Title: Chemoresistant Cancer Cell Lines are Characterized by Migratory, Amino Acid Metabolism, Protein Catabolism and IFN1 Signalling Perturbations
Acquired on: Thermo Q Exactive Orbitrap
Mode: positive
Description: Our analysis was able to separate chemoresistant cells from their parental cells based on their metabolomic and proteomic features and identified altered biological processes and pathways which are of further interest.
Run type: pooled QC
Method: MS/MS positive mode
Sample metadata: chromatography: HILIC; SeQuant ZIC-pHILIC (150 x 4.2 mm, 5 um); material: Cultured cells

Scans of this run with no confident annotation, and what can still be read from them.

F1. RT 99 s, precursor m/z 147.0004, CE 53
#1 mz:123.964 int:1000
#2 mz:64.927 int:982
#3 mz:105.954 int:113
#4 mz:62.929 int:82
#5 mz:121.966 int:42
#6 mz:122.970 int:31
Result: Likely inorganic or metal-containing ion. Estimated probability 0.80. The spectrum may be mixed.

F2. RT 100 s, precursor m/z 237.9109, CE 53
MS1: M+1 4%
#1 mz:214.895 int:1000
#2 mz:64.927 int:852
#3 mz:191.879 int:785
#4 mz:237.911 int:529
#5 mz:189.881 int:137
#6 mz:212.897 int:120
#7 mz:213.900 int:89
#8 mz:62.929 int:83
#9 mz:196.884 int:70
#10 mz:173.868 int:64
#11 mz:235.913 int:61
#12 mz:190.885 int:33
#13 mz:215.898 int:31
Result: Likely inorganic or metal-containing ion. Estimated probability 0.80.

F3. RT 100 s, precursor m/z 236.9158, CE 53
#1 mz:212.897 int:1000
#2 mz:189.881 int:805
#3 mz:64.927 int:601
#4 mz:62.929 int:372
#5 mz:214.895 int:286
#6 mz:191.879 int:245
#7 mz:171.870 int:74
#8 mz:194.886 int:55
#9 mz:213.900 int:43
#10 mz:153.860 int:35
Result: Likely inorganic or metal-containing ion. Estimated probability 0.80.

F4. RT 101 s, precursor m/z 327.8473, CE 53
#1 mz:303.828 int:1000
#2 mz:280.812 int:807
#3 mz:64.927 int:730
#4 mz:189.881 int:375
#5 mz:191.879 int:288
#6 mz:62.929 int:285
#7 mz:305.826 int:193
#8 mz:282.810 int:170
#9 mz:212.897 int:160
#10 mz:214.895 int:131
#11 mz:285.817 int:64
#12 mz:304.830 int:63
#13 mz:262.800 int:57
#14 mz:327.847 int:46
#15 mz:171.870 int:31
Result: Likely inorganic or metal-containing ion. Estimated probability 0.80.

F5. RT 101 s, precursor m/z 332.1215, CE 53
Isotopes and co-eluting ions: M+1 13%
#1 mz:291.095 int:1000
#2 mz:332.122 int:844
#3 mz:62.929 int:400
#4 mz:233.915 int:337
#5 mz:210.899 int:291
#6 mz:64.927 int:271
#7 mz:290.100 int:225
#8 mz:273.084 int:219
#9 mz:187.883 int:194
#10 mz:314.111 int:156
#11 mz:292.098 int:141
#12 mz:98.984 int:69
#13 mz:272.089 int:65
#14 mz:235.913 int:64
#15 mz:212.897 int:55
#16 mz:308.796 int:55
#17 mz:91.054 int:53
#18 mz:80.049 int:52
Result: Losses from the precursor: H2O to 314.111. Small ions: 91.054 C7H7+, 80.049 C5H6N+.

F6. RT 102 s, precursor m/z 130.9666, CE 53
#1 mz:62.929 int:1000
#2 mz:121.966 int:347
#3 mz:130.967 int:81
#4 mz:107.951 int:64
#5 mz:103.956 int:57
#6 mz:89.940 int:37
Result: Likely inorganic or metal-containing ion. Estimated probability 0.80.

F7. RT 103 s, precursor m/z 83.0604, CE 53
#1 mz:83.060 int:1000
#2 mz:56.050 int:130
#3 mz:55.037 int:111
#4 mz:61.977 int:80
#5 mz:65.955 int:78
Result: C4H7N2+; most likely C4H6N2 as [M+H]+. No structure assigned.

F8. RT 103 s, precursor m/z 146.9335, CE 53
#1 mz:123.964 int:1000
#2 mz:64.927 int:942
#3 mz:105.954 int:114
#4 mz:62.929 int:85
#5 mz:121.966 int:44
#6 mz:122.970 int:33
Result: Likely inorganic or metal-containing ion. Estimated probability 0.80. The spectrum may be mixed.
